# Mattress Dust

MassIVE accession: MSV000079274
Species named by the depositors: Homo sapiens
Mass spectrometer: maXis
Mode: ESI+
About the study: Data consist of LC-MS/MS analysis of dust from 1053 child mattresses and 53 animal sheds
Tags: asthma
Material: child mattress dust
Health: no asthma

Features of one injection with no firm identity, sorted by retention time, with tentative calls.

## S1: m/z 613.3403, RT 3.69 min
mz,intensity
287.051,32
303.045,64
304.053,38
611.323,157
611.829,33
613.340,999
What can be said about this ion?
Ion formula C26H54NaO14+; adduct and structure open. Another ion of the same compound would help confirm this.

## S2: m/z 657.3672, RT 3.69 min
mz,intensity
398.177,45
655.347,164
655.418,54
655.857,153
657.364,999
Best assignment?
Ion formula C28H58NaO15+; adduct and structure open. Another ion of the same compound would help confirm this.

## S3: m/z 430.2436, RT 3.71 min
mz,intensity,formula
99.044,66,C5H7O2+
102.090,43,C5H12NO+
115.038,140,C5H7O3+
123.117,104,C9H15+
144.063,35,
159.064,298,C7H11O4+
160.071,60,
176.090,111,
216.121,999,C10H18NO4+
217.126,97,
242.140,102,C12H20NO4+ (loss of C9H16O4)
271.056,44,
428.227,119,
428.733,59,
430.241,134,precursor
Best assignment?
[M+H]+ of C21H35NO8, probably COC(=O)CCC(=O)OCCN1C(C)(C)CC(OC(=O)CCC(=O)OC)CC1(C)C. Likely class: Carboxylic acids and derivatives.
Structure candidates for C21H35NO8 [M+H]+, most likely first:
  COC(=O)CCC(=O)OCCN1C(C)(C)CC(OC(=O)CCC(=O)OC)CC1(C)C 77%
  not listed 23%

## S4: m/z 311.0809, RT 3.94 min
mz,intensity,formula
92.049,47,C6H6N+
108.044,257,C6H6NO+
109.048,36,
125.059,20,
127.048,30,
141.052,45,
154.061,134,C6H8N3O2+ (loss of C6H7NO2S)
155.067,92,
156.011,320,C6H6NO2S+ (loss of C6H9N3O2)
156.076,999,C6H10N3O2+ (loss of C6H5NO2S)
157.014,25,
157.046,23,
157.078,131,
158.008,46,
173.056,96,C6H9N2O4+ (loss of C6H6N2S)
218.023,135,C6H8N3O4S+ (loss of C6H7N)
229.073,21,
230.079,75,
231.083,24,
245.103,138,C12H13N4O2+ (loss of H2O2S)
246.101,28,
292.221,35,
293.065,20,
311.079,280,precursor
Best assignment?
[M+H]+ of C12H14N4O4S, probably Sulfadimethoxine, COc1cc(NS(=O)(=O)c2ccc(N)cc2)nc(OC)n1. Likely class: Benzene and substituted derivatives.
Structure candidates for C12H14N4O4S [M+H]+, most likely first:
  Sulfadimethoxine, COc1cc(NS(=O)(=O)c2ccc(N)cc2)nc(OC)n1 78%
  sulphamoprine, COc1cc(OC)nc(NS(=O)(=O)c2ccc(N)cc2)n1 9%
  Sulfadoxine, COc1ncnc(NS(=O)(=O)c2ccc(N)cc2)c1OC 5%
  not listed 8%

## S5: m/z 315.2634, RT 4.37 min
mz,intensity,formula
137.133,33,
155.141,257,C10H19O+ (loss of C7H16N2O2)
156.140,47,
212.200,999,C13H26NO+ (loss of C4H9NO2)
213.204,135,
282.064,74,
Identity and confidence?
[M+H]+ of C17H34N2O3; best candidate, uncertain: 2-[3-(decanoylamino)propyl-dimethylazaniumyl]acetate, CCCCCCCCCC(=O)NCCC[N+](C)(C)CC(=O)[O-].
Structure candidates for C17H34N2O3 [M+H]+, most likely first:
  2-[3-(decanoylamino)propyl-dimethylazaniumyl]acetate, CCCCCCCCCC(=O)NCCC[N+](C)(C)CC(=O)[O-] 53%
  not listed 47%

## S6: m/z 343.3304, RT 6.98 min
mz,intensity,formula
282.278,999,C18H36NO+ (loss of C2H7NO)
283.280,196,
284.283,22,
326.303,122,C20H40NO2+ (loss of NH3)
327.309,23,
343.330,30,precursor
Which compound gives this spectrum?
Likely formula C20H42N2O2 ([M+H]+, ion C20H43N2O2+).
Structure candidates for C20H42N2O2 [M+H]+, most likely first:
  N-[2-(2-hydroxyethylamino)ethyl]hexadecanamide, CCCCCCCCCCCCCCCC(=O)NCCNCCO 30%
  CCCCCCCCCCCCCCCC(=O)N(CCN)CCO (in silico) 9%
  not listed 61%

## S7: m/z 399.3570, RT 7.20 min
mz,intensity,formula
142.938,46,
239.233,23,
282.277,29,
296.293,999,C19H38NO+ (loss of C4H9NO2)
297.296,180,
298.300,36,
What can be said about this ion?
[M+H]+ of C23H46N2O3; probably pendecamaine, CCCCCCCCCCCCCCCC(=O)NCCC[N+](C)(C)CC(=O)[O-] or a near isomer. Likely class: Carboxylic acids and derivatives.
Structure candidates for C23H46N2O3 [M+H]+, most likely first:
  pendecamaine, CCCCCCCCCCCCCCCC(=O)NCCC[N+](C)(C)CC(=O)[O-] 80%
  not listed 20%

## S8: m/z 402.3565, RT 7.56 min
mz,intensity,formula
283.262,999,C18H35O2+ (loss of C5H13NO2)
284.264,192,
285.269,39,
402.357,119,precursor
What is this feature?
[M]+ of C23H48NO4; probably 2-hexadecanoyloxyethyl-bis(2-hydroxyethyl)-methylazanium, CCCCCCCCCCCCCCCC(=O)OCC[N+](C)(CCO)CCO or a near isomer.
Structure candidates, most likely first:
  2-hexadecanoyloxyethyl-bis(2-hydroxyethyl)-methylazanium, CCCCCCCCCCCCCCCC(=O)OCC[N+](C)(CCO)CCO as [M]+ 70%
  2-[2-[2-(methylamino)ethoxy]ethoxy]ethyl hexadecanoate, CCCCCCCCCCCCCCCC(=O)OCCOCCOCCNC as [M+H]+ 5%
  not listed 25%

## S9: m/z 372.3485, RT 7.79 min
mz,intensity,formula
283.262,999,C18H35O2+ (loss of C4H11NO)
284.264,321,
310.308,621,C20H40NO+ (loss of C2H6O2)
311.310,291,
312.310,31,
354.332,154,C22H44NO2+ (loss of H2O)
355.337,54,
372.344,129,precursor
Annotation?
Likely formula C22H45NO3 ([M+H]+, ion C22H46NO3+).
Structure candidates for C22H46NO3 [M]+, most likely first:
  2-hexadecanoyloxyethyl-(2-hydroxyethyl)-dimethylazanium, CCCCCCCCCCCCCCCC(=O)OCC[N+](C)(C)CCO 11%
  not listed 89%

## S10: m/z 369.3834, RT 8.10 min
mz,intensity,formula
310.304,33,
324.324,999,C21H42NO+ (loss of C2H7N)
325.327,246,
326.334,35,
369.380,181,precursor
What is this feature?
[M+H]+ of C23H48N2O; probably Stearamidopropyl dimethylamine, CCCCCCCCCCCCCCCCCC(=O)NCCCN(C)C or a near isomer. Likely class: Fatty Acyls.
Structure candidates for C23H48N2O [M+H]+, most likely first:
  Stearamidopropyl dimethylamine, CCCCCCCCCCCCCCCCCC(=O)NCCCN(C)C 80%
  not listed 20%

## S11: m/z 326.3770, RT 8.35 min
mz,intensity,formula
184.206,45,C12H26N+ (loss of C10H22)
186.221,301,C12H28N+ (loss of C10H20)
187.226,39,
324.358,69,
326.377,999,precursor
Best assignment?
[M]+ of C22H48N; a weak lead is Didecyl-dimethylammonium, CCCCCCCCCC[N+](C)(C)CCCCCCCCCC or something close to it. Likely class: Organonitrogen compounds.
Structure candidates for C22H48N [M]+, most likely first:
  Didecyl-dimethylammonium, CCCCCCCCCC[N+](C)(C)CCCCCCCCCC 58%
  not listed 42%

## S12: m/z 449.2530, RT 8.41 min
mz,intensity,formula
369.296,999,C20H42NaO4+ (loss of SO3)
370.300,365,
371.306,63,
Best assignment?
[M+Na]+ of C20H42O7S; probably 2-[2-(2-tetradecoxyethoxy)ethoxy]ethyl hydrogen sulfate, CCCCCCCCCCCCCCOCCOCCOCCOS(=O)(=O)O or a near isomer. Likely class: Organic sulfuric acids and derivatives.
Structure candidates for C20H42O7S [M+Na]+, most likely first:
  2-[2-(2-tetradecoxyethoxy)ethoxy]ethyl hydrogen sulfate, CCCCCCCCCCCCCCOCCOCCOCCOS(=O)(=O)O 79%
  not listed 21%

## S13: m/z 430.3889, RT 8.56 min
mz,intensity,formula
311.293,999,C20H39O2+ (loss of C5H13NO2)
312.294,335,
428.371,103,
430.387,134,precursor
Best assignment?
[M]+ of C25H52NO4; a weak lead is bis(2-hydroxyethyl)-methyl-(2-octadecanoyloxyethyl)azanium, CCCCCCCCCCCCCCCCCC(=O)OCC[N+](C)(CCO)CCO or something close to it.
Structure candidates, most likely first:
  bis(2-hydroxyethyl)-methyl-(2-octadecanoyloxyethyl)azanium, CCCCCCCCCCCCCCCCCC(=O)OCC[N+](C)(CCO)CCO as [M]+ 62%
  2-(2-prop-2-enoxyethoxy)ethyl octadecanoate, C=CCOCCOCCOC(=O)CCCCCCCCCCCCCCCCC as [M+NH4]+ 4%
  2-[2-[2-(methylamino)ethoxy]ethoxy]ethyl octadecanoate, CCCCCCCCCCCCCCCCCC(=O)OCCOCCOCCNC as [M+H]+ 3%
  not listed 31%

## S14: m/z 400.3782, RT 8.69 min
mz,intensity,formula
95.084,29,
311.293,999,C20H39O2+ (loss of C4H11NO)
312.298,214,
313.302,49,
338.335,28,
342.372,34,
400.377,121,precursor
Identity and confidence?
[M]+ of C24H50NO3; a weak lead is 2-hydroxyethyl-dimethyl-(2-octadecanoyloxyethyl)azanium, CCCCCCCCCCCCCCCCCC(=O)OCC[N+](C)(C)CCO or something close to it.
Structure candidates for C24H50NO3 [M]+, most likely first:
  2-hydroxyethyl-dimethyl-(2-octadecanoyloxyethyl)azanium, CCCCCCCCCCCCCCCCCC(=O)OCC[N+](C)(C)CCO 59%
  not listed 41%

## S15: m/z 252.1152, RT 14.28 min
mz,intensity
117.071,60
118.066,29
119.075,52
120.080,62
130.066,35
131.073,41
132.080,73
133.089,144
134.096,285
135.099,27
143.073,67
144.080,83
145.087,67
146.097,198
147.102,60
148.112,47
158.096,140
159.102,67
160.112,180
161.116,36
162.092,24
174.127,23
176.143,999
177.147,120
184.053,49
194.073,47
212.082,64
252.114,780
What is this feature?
Ranked ion formulas (unconfirmed): C14H19ClNO+ (score 0.33, explains 88%); C12H18N3OS+ (score 0.14, explains 87%).

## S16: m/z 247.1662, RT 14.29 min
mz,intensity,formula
107.060,79,C6H7N2+ (loss of C6H12N4)
124.087,999,C6H10N3+ (loss of C6H9N3)
125.089,96,
148.087,350,C8H10N3+ (loss of C4H9N3)
149.091,52,
165.113,138,C8H13N4+ (loss of C4H6N2)
189.114,51,C10H13N4+ (loss of C2H6N2)
What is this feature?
Tentative composition C12H19N6+.
